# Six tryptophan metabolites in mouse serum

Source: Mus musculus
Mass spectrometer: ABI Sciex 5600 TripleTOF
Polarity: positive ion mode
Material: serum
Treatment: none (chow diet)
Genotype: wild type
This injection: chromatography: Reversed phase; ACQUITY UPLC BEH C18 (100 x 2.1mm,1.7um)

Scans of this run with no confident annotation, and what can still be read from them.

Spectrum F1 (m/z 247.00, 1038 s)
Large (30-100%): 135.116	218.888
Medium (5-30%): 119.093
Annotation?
Reads as inorganic or metal-containing ion. This scan alone may not settle the call.

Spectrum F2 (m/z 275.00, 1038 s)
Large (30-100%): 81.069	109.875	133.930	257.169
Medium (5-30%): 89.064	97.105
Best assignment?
Reads as inorganic or metal-containing ion. This scan alone may not settle the call.

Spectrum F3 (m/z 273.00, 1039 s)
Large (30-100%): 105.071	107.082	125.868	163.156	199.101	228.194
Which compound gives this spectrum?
Reads as inorganic or metal-containing ion. This scan alone may not settle the call.

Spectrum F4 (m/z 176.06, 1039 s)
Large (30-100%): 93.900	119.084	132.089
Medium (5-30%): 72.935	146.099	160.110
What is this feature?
Reads as inorganic or metal-containing ion. This scan alone may not settle the call.

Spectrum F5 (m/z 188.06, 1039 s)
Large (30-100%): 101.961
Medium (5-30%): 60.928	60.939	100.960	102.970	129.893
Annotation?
Reads as inorganic or metal-containing ion.

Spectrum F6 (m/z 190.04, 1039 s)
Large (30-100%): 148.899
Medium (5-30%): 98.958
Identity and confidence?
Reads as inorganic or metal-containing ion. This scan alone may not settle the call.

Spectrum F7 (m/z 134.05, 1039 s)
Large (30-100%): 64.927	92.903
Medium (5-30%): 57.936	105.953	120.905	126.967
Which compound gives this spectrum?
Reads as inorganic or metal-containing ion.

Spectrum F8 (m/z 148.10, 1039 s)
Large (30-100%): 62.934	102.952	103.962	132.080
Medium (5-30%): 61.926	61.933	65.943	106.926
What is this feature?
Reads as inorganic or metal-containing ion.

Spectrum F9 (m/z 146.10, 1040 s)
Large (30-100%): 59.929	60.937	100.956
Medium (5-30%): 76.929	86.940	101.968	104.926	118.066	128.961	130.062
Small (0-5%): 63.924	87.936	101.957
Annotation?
Reads as inorganic or metal-containing ion.

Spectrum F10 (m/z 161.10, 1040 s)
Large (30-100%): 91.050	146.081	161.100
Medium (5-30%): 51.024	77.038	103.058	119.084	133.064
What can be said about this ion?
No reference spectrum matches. No formula scored well.

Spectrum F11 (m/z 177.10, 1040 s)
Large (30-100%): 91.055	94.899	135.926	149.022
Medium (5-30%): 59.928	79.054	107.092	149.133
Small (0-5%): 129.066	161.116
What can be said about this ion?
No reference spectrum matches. No formula scored well. Low-mass fragments fit 79.054 C6H7+.

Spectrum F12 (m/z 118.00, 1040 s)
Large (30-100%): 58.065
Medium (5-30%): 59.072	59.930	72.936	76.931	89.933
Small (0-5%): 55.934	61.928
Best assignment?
Reads as inorganic or metal-containing ion. This scan alone may not settle the call.

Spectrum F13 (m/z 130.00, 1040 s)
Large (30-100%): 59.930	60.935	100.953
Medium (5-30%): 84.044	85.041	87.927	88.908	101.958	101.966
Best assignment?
Reads as inorganic or metal-containing ion.

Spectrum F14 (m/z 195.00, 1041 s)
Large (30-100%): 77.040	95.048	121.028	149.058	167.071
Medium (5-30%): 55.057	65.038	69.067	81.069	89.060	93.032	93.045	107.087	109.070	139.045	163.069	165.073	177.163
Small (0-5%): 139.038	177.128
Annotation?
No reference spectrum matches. No formula scored well. Low-mass fragments fit 121.028 C7H5O2+.

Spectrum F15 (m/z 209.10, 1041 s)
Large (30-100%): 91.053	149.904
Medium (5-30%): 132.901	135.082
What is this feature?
Reads as inorganic or metal-containing ion. This scan alone may not settle the call.

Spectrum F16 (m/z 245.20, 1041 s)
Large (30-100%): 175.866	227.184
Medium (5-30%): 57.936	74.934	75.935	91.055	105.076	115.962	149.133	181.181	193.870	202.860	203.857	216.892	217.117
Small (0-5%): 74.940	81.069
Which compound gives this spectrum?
Reads as inorganic or metal-containing ion. This scan alone may not settle the call.

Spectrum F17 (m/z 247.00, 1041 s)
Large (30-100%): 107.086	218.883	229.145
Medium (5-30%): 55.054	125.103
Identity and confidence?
Reads as inorganic or metal-containing ion. This scan alone may not settle the call.

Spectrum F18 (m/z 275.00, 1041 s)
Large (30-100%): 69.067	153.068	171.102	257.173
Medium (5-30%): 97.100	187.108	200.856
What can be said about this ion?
Reads as inorganic or metal-containing ion. This scan alone may not settle the call.

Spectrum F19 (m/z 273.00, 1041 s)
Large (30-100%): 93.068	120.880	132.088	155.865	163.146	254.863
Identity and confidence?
Reads as inorganic or metal-containing ion. This scan alone may not settle the call.
